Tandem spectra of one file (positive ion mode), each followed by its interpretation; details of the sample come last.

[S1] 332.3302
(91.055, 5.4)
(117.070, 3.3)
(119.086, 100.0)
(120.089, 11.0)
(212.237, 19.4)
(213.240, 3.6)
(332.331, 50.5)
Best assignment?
[M]+ of C23H42N; probably dodecyl-[(4-ethylphenyl)methyl]-dimethylazanium, CCCCCCCCCCCC[N+](C)(C)Cc1ccc(CC)cc1 or a near isomer. Class: Benzene and substituted derivatives. RT = 5.4 min.
Peaks: 332.331 C23H42N+ precursor; 212.237 C14H30N+; 119.086 C9H11+; 91.055 C7H7+
Chance of each structure for C23H42N [M]+: dodecyl-[(4-ethylphenyl)methyl]-dimethylazanium, CCCCCCCCCCCC[N+](C)(C)Cc1ccc(CC)cc1 (0.72); not listed (0.28)

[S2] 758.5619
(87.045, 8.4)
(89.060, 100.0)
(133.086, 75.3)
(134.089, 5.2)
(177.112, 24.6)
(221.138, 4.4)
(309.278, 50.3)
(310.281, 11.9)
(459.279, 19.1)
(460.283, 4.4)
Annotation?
Ion formula probably C38H80NO13+. RT = 5.4 min.
Peaks: 459.279 C20H43O11+; 309.278 C20H37O2+; 221.138 C10H21O5+; 89.060 C4H9O2+; 87.045 C4H7O2+

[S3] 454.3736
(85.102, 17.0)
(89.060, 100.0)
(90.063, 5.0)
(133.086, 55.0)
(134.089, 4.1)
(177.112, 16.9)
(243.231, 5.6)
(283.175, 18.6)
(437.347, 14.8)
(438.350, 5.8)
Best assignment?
[M+NH4]+ of C23H48O7; a weak lead is CCCCCCCCCCCOCCOCCOCCOCCOCCOCCO or something close to it. Class: Organooxygen compounds. RT = 5.4 min.
Peaks: 437.347 C23H49O7+ loss of NH3; 283.175 C12H27O7+; 243.231 C15H31O2+; 89.060 C4H9O2+; 85.102 C6H13+
Chance of each structure for C23H48O7 [M+NH4]+: CCCCCCCCCCCOCCOCCOCCOCCOCCOCCO (0.66); not listed (0.34)

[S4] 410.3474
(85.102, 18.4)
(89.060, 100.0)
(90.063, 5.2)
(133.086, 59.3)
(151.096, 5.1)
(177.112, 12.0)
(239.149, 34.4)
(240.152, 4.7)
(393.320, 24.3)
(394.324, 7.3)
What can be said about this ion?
[M+NH4]+ of C21H44O6; a weak lead is 2-[2-[2-[2-(2-undecoxyethoxy)ethoxy]ethoxy]ethoxy]ethanol, CCCCCCCCCCCOCCOCCOCCOCCOCCO or something close to it. Class: Organooxygen compounds. RT = 5.4 min.
Peaks: 393.320 C21H45O6+ loss of NH3; 239.149 C10H23O6+; 151.096 C6H15O4+; 85.102 C6H13+
Chance of each structure for C21H44O6 [M+NH4]+: 2-[2-[2-[2-(2-undecoxyethoxy)ethoxy]ethoxy]ethoxy]ethanol, CCCCCCCCCCCOCCOCCOCCOCCOCCO (0.66); CC(C)CCCCCCCCOCCOCCOCCOCCOCCO (0.05); not listed (0.29)

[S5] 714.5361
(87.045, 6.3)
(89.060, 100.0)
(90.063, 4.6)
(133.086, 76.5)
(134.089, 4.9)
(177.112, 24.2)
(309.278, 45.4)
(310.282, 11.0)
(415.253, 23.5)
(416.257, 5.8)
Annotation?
Ion formula probably C36H76NO12+. This ion alone may not settle the call. RT = 5.4 min.
Peaks: 415.253 C18H39O10+; 309.278 C20H37O2+; 89.060 C4H9O2+; 87.045 C4H7O2+

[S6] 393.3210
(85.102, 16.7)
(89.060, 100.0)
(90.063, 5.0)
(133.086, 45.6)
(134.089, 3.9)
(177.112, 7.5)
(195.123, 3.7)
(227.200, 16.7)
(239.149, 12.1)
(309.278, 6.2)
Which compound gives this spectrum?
[M+H]+ of C21H44O6; a weak lead is 2-[2-[2-[2-(2-undecoxyethoxy)ethoxy]ethoxy]ethoxy]ethanol, CCCCCCCCCCCOCCOCCOCCOCCOCCO or something close to it. Class: Organooxygen compounds. RT = 5.4 min.
Peaks: 309.278 C20H37O2+ loss of CH8O4; 239.149 C10H23O6+; 85.102 C6H13+
Chance of each structure for C21H44O6 [M+H]+: 2-[2-[2-[2-(2-undecoxyethoxy)ethoxy]ethoxy]ethoxy]ethanol, CCCCCCCCCCCOCCOCCOCCOCCOCCO (0.51); CCCCCCCCC(C)COCCOCCOCCOCCOCCO (0.04); CCCCCCCC(C)CCOCCOCCOCCOCCOCCO (0.03); CCCCCCC(C)CCCOCCOCCOCCOCCOCCO (0.03); not listed (0.39)

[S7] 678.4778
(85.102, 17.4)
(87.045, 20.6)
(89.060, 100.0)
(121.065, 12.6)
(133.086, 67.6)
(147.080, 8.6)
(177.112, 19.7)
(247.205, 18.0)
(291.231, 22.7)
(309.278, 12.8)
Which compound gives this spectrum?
[M+NH4]+ of C35H64O11; a weak lead is CCCCCCCCCc1ccc(OCCOCCOCCOCCOCCOCCOCCOCCOCCOCCO)cc1 or something close to it. Class: Phenol ethers. RT = 5.4 min.
Peaks: 309.278 C20H37O2+; 291.231 C19H31O2+; 247.205 C17H27O+; 147.080 C10H11O+; 121.065 C8H9O+; 89.060 C4H9O2+; 87.045 C4H7O2+; 85.102 C6H13+
Chance of each structure for C35H64O11 [M+NH4]+: CCCCCCCCCc1ccc(OCCOCCOCCOCCOCCOCCOCCOCCOCCOCCO)cc1 (0.18); CCCCCCC(C)(C)c1ccc(OCCOCCOCCOCCOCCOCCOCCOCCOCCOCCO)cc1 (0.14); CC(C)CC(C)CC(C)c1ccc(OCCOCCOCCOCCOCCOCCOCCOCCOCCOCCO)cc1 (0.06); not listed (0.62)

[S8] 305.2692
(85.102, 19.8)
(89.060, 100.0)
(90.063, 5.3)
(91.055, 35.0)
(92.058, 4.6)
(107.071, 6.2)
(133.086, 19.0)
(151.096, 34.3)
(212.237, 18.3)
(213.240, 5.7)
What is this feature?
[M+H]+ of C17H36O4; probably 2-[2-(2-undecoxyethoxy)ethoxy]ethanol, CCCCCCCCCCCOCCOCCOCCO or a near isomer. Class: Organooxygen compounds. RT = 5.4 min.
Peaks: 151.096 C6H15O4+; 107.071 C4H11O3+; 91.055 C7H7+; 85.102 C6H13+
Chance of each structure for C17H36O4 [M+H]+: 2-[2-(2-undecoxyethoxy)ethoxy]ethanol, CCCCCCCCCCCOCCOCCOCCO (0.73); not listed (0.27)

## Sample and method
Source given for the study: environmental samples
Mass spectrometer: Q Exactive
Preparation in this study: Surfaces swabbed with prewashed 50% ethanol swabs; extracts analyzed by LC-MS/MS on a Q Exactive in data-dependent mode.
Setting: roommates apartment
Material: surface swab
Extract: 50% ethanol swab
Data set: MS Human Habitat Group 4
